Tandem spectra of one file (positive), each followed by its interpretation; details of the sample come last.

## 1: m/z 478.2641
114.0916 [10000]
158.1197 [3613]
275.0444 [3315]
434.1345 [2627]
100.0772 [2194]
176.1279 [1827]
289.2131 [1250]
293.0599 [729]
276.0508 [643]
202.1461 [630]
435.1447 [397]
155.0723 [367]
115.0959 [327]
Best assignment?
By mass alone: 158.1197 C8H16NO2+, 100.0772 C5H10NO+. No formula scored well. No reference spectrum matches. tR 0.3 min.

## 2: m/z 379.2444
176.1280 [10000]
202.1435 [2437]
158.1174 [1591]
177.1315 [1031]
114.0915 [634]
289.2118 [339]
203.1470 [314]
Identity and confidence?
Ranked ion formulas (unconfirmed): C17H35N2O7+ (79% of fragment height). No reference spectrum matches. tR 0.3 min.

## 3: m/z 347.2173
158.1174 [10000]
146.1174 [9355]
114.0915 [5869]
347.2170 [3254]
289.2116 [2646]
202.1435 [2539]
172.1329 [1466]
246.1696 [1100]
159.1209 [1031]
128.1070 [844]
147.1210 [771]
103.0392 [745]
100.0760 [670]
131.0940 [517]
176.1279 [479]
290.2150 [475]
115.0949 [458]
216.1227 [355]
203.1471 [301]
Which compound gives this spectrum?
By mass alone: 103.0392 C4H7O3+. Ranked ion formulas (unconfirmed): C16H31N2O6+ (84% of fragment height). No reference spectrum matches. tR 0.3 min.

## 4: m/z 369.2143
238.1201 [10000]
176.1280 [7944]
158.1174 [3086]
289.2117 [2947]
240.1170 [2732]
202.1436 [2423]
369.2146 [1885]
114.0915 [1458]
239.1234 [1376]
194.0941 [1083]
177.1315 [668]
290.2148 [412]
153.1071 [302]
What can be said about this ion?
Ranked ion formulas (unconfirmed): C17H29N4O5+ (77% of fragment height). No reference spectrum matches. tR 0.3 min.

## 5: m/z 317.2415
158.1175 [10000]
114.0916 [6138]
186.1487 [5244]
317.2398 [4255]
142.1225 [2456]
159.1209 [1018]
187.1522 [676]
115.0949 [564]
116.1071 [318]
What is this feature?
Ranked ion formulas (unconfirmed): C16H33N2O4+ (80% of fragment height). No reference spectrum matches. tR 0.3 min.

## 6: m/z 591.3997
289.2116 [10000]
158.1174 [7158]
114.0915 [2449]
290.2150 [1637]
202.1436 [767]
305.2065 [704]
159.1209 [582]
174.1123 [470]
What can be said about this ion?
Ranked ion formulas (unconfirmed): C31H56N2NaO7+ (92% of fragment height). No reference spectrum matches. tR 0.3 min.

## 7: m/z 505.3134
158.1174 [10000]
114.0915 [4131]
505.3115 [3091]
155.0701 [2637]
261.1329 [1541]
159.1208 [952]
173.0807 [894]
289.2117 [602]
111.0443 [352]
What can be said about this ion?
Best ion formula, uncertain: C24H45N2O9+. tR 0.3 min.
Assigned peaks: 114.0915: C6H12NO+; 158.1174: C8H16NO2+; 261.1329: C12H21O6+; 289.2117: C14H29N2O4+; 505.3115: precursor

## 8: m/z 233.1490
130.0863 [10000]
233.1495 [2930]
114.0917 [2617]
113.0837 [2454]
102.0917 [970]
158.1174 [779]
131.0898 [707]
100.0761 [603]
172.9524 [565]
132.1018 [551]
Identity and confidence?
Likely formula C10H20N2O4 ([M+H]+, ion C10H21N2O4+). tR 0.4 min.
Ranked candidates for C10H20N2O4 [M+H]+: [O-][N+]1(CC[N+]2([O-])CCOCC2)CCOCC1 (in silico) 0.12; other 0.88
Assigned peaks: 100.0761: C5H10NO+; 102.0917: C5H12NO+; 114.0917: C6H12NO+; 130.0863: C6H12NO2+; 132.1018: C6H14NO2+; 158.1174: C8H16NO2+ (C2H5NO2 lost); 233.1495: precursor

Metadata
Species: Homo sapiens
Mass spectrometer: Q Exactive
Study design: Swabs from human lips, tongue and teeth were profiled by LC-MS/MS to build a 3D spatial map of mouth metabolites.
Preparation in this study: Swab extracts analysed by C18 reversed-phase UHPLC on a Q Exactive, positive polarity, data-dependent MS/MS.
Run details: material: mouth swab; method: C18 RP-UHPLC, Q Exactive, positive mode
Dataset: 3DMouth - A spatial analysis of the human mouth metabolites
